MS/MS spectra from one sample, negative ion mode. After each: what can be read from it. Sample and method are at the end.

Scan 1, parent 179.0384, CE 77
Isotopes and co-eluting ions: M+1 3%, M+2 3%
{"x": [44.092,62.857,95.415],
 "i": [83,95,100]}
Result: Composition C6H11O4S-; not identified further. A better scan would help confirm this. Some main peaks are unassigned, so the spectrum may be mixed. tR 19.6 min.

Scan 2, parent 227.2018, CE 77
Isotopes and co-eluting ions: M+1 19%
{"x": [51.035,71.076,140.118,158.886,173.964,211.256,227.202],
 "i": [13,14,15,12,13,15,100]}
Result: Best ion formula, uncertain: C14H27O2-. tR 19.5 min.

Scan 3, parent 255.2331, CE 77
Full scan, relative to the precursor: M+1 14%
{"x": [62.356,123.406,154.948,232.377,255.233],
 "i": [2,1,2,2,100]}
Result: Composition C16H31O2-; not identified further. A better scan would help confirm this. tR 19.5 min.

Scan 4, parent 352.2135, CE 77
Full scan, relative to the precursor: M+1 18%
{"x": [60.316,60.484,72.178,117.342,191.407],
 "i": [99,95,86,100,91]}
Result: Best ion formula, uncertain: C19H30NO5-. A better scan would help confirm this. Some main peaks are unassigned, so the spectrum may be mixed. tR 19.5 min.

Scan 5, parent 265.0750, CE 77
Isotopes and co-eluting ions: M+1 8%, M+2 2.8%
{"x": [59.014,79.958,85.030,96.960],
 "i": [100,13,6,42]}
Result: Composition C10H17O6S-; not identified further. A better scan would help confirm this. tR 19.5 min.
Assigned peaks: 96.960 HO4S-; 85.030 C4H5O2-; 59.014 C2H3O2-

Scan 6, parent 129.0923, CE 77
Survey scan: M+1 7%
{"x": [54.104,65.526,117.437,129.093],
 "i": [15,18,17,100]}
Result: Composition C7H13O2-; not identified further. A better scan would help confirm this. tR 19.6 min.

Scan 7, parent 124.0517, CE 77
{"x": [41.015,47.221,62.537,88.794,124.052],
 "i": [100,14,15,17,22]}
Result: Likely formula C5H7N3O ([M-H]-, ion C5H6N3O-). A better scan would help confirm this. The spectrum may be mixed. tR 19.6 min.

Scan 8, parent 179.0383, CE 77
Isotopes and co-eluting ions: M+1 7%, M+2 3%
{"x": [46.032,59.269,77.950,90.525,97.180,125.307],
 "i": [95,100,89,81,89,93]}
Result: Best ion formula, uncertain: C6H11O4S-. A better scan would help confirm this. Some main peaks are unassigned, so the spectrum may be mixed. tR 19.5 min.

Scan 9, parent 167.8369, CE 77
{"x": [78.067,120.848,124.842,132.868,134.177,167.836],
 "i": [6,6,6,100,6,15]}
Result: Likely inorganic or metal-containing ion. tR 19.5 min.

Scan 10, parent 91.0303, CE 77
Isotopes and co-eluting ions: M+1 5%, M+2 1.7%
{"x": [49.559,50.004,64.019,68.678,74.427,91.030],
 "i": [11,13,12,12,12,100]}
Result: Likely formula C5H4N2 ([M-H]-, ion C5H3N2-). tR 19.6 min.

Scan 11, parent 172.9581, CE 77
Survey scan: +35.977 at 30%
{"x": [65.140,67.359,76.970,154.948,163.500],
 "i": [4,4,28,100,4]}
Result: Best ion formula, uncertain: C2H5O5S2-. A better scan would help confirm this. tR 19.5 min.
Assigned peaks: 154.948 C2H3O4S2- loss of H2O; 76.970 CHO2S- loss of CH4O3S

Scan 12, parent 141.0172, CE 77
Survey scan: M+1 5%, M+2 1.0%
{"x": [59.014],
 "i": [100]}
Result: Best ion formula, uncertain: C4H6NaO4-. Another ion of the same compound would help confirm this. tR 19.5 min.
Assigned peaks: 59.014 C2H3O2- loss of C2H3NaO2

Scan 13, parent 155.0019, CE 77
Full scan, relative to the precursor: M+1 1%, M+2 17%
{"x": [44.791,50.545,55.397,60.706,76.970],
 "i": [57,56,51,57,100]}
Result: Best ion formula, uncertain: C3H7O5S-. A better scan would help confirm this. tR 19.5 min.

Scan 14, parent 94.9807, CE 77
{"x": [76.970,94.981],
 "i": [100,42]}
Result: Composition CH3O3S-; not identified further. A better scan would help confirm this. tR 19.6 min.
Assigned peaks: 94.981 precursor; 76.970 CHO2S- loss of H2O

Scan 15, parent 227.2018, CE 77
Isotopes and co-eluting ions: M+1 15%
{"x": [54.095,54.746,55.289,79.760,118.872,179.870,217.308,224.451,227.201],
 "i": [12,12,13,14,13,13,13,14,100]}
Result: Best ion formula, uncertain: C14H27O2-. A better scan would help confirm this. Some main peaks are unassigned, so the spectrum may be mixed. tR 19.6 min.

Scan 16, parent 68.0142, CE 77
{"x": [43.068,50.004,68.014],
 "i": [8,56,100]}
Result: Likely formula C3H3NO ([M-H]-, ion C3H2NO-). tR 19.6 min.
Assigned peaks: 68.014 precursor; 50.004 C3N- loss of H2O

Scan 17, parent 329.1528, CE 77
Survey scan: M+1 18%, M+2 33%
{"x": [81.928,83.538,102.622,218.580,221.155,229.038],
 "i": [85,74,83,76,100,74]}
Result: Best ion formula, uncertain: C17H26ClO4-. A better scan would help confirm this. Some main peaks are unassigned, so the spectrum may be mixed. tR 19.6 min.

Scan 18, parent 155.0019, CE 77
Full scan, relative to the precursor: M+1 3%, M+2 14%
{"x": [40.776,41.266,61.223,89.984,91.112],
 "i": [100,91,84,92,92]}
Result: Best ion formula, uncertain: C3H7O5S-. A better scan would help confirm this. tR 19.6 min.

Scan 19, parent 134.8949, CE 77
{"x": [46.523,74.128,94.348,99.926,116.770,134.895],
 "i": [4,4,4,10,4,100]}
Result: Likely inorganic or metal-containing ion. A better scan would help confirm this. tR 19.6 min.

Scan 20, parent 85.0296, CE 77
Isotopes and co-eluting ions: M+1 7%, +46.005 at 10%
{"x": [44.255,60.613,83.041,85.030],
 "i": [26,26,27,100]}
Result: Best ion formula, uncertain: C4H5O2-. A better scan would help confirm this. tR 19.5 min.

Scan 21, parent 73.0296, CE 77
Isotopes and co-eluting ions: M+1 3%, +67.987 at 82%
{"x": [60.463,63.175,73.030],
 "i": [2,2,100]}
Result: Best ion formula, uncertain: C3H5O2-. A better scan would help confirm this. tR 19.6 min.

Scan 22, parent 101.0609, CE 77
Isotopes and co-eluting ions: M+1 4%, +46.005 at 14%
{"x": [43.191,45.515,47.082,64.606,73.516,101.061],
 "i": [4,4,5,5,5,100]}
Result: Best ion formula, uncertain: C5H9O2-. A better scan would help confirm this. tR 19.6 min.

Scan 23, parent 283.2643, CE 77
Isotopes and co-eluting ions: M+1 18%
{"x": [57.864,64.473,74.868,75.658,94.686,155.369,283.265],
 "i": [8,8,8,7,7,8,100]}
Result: Best ion formula, uncertain: C18H35O2-. A better scan would help confirm this. tR 19.5 min.

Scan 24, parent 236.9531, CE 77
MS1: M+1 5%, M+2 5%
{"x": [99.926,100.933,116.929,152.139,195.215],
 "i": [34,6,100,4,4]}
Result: Likely inorganic or metal-containing ion. A better scan would help confirm this. tR 19.6 min.

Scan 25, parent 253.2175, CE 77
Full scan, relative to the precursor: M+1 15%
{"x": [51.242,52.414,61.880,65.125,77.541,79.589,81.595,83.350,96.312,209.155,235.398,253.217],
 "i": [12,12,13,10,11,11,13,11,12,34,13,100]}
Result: Composition C16H29O2-; not identified further. A better scan would help confirm this. tR 19.5 min.

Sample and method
Sample origin: Escherichia coli
Acquired on: Thermo Orbitrap Exploris 240
Material: bacterial cell pellet
Treatment: untreated growth control
Time: 0 h
Strain: clinical isolate
Project: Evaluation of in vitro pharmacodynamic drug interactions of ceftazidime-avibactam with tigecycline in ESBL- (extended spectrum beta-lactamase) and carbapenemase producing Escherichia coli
